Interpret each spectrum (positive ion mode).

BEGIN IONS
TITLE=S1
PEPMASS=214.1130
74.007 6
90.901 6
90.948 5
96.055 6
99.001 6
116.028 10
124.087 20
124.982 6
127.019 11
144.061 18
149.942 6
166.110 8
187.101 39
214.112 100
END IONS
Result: Losses from the precursor: HCN to 187.101, CH4S to 166.110. [M+H]+ of C8H15N5S, probably Simetryn, CCNc1nc(NCC)nc(SC)n1. Class: Triazines. A better scan would help confirm this. RT = 493 s.
Ranked candidates for C8H15N5S [M+H]+: Simetryn, CCNc1nc(NCC)nc(SC)n1 (0.83) | not listed (0.17)

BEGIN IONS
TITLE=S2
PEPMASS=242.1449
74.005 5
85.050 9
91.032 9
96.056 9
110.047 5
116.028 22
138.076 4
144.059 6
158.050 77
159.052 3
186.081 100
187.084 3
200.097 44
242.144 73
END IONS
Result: Losses from the precursor: C3H6 to 200.097, C4H8 to 186.081. Tentatively Terbutryn, CCNc1nc(NC(C)(C)C)nc(SC)n1 (C10H19N5S, [M+H]+). Class: Triazines. RT = 464 s.
Ranked candidates for C10H19N5S [M+H]+: Terbutryn, CCNc1nc(NC(C)(C)C)nc(SC)n1 (0.69) | Prometryn, CSc1nc(NC(C)C)nc(NC(C)C)n1 (0.19) | not listed (0.12)

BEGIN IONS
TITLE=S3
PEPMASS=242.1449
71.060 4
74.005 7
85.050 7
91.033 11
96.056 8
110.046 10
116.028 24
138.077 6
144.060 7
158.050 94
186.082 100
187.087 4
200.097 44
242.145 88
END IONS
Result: Losses from the precursor: C3H6 to 200.097, C4H8 to 186.082. Tentatively Terbutryn, CCNc1nc(NC(C)(C)C)nc(SC)n1 (C10H19N5S, [M+H]+). Class: Triazines. RT = 466 s.
Ranked candidates for C10H19N5S [M+H]+: Terbutryn, CCNc1nc(NC(C)(C)C)nc(SC)n1 (0.69) | Prometryn, CSc1nc(NC(C)C)nc(NC(C)C)n1 (0.19) | not listed (0.12)

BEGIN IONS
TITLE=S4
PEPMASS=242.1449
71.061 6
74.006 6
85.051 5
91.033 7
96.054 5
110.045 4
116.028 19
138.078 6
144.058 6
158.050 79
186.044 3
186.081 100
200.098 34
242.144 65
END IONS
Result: Losses from the precursor: C3H6 to 200.098, C4H8 to 186.081. Peaks explained: 200.098 C7H14N5S+, 186.081 C6H12N5S+. Tentatively Terbutryn, CCNc1nc(NC(C)(C)C)nc(SC)n1 (C10H19N5S, [M+H]+). Class: Triazines. RT = 498 s.
Ranked candidates for C10H19N5S [M+H]+: Terbutryn, CCNc1nc(NC(C)(C)C)nc(SC)n1 (0.69) | Prometryn, CSc1nc(NC(C)C)nc(NC(C)C)n1 (0.19) | not listed (0.12)

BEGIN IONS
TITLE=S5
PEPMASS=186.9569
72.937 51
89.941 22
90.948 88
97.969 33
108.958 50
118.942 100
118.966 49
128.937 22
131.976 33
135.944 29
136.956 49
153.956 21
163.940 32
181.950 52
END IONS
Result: Likely inorganic or metal-containing ion. RT = 487 s

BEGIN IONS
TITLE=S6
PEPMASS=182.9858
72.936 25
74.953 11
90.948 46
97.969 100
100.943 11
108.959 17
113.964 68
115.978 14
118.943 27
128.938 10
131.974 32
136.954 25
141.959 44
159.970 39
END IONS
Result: Likely inorganic or metal-containing ion. RT = 481 s

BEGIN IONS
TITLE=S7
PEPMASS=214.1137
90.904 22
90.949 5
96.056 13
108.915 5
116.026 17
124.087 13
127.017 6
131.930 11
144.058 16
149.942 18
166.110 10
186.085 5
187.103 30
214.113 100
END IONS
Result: Losses from the precursor: HCN to 187.103, CH4S to 166.110. Composition C8H16N5S+; not identified further. RT = 486 s

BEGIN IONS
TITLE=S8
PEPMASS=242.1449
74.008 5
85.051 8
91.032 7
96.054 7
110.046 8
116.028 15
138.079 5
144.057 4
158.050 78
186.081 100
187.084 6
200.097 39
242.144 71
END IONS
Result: Losses from the precursor: C3H6 to 200.097, C4H8 to 186.081. Assigned ions: 200.097 C7H14N5S+, 186.081 C6H12N5S+, 116.028 C3H6N3S+, 91.032 C2H7N2S+. Tentatively Terbutryn, CCNc1nc(NC(C)(C)C)nc(SC)n1 (C10H19N5S, [M+H]+). Class: Triazines. RT = 482 s.
Ranked candidates for C10H19N5S [M+H]+: Terbutryn, CCNc1nc(NC(C)(C)C)nc(SC)n1 (0.69) | Prometryn, CSc1nc(NC(C)C)nc(NC(C)C)n1 (0.19) | not listed (0.12)

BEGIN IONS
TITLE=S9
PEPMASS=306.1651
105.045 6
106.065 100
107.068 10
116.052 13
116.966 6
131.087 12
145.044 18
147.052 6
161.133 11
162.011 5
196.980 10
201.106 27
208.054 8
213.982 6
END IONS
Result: By mass alone: 161.133 C12H17+, 106.065 C7H8N+, 105.045 C6H5N2+. Formula candidates: C16H24N3OS+ 0.08. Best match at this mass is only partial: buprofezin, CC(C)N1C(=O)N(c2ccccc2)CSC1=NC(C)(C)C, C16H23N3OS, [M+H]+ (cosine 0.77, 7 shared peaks). RT = 492 s

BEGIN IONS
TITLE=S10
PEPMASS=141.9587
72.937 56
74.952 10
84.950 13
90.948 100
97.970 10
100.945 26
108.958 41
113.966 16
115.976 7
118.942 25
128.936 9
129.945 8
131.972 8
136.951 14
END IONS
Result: Likely inorganic or metal-containing ion. RT = 481 s

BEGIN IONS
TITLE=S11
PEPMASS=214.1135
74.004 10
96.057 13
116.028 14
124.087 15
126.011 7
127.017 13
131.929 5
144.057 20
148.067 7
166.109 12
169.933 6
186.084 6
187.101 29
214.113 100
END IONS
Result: Losses from the precursor: HCN to 187.101, CH4S to 166.109. By mass alone: 124.087 C6H10N3+. No formula scored well. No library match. RT = 499 s

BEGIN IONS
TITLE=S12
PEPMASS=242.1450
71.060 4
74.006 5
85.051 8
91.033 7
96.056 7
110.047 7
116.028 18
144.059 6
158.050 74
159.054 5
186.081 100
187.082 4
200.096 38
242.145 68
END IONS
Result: Losses from the precursor: C4H8 to 186.081. Tentatively Terbutryn, CCNc1nc(NC(C)(C)C)nc(SC)n1 (C10H19N5S, [M+H]+). Class: Triazines. RT = 495 s.
Ranked candidates for C10H19N5S [M+H]+: Terbutryn, CCNc1nc(NC(C)(C)C)nc(SC)n1 (0.69) | Prometryn, CSc1nc(NC(C)C)nc(NC(C)C)n1 (0.19) | not listed (0.12)

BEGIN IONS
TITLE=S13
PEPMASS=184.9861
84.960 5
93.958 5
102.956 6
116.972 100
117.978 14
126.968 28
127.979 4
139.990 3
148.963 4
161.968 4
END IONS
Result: Likely inorganic or metal-containing ion. RT = 474 s

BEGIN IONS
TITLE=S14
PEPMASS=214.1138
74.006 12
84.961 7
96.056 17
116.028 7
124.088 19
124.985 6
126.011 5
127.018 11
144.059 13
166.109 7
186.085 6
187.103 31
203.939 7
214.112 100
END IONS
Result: Losses from the precursor: HCN to 187.103, CH4S to 166.109. Composition C8H16N5S+; not identified further. A better scan would help confirm this. RT = 497 s

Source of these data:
Acquired on: maXis
Method: LC-MS/MS, qTOF maXis II HD
Run type: standard
Material: pesticide standard mix 5
Data set: Pesticide standards on the qTOF Maxis II HD in positive and negative ionisation mode. Collected for the EU project 3D-Plant2Cells
Accession: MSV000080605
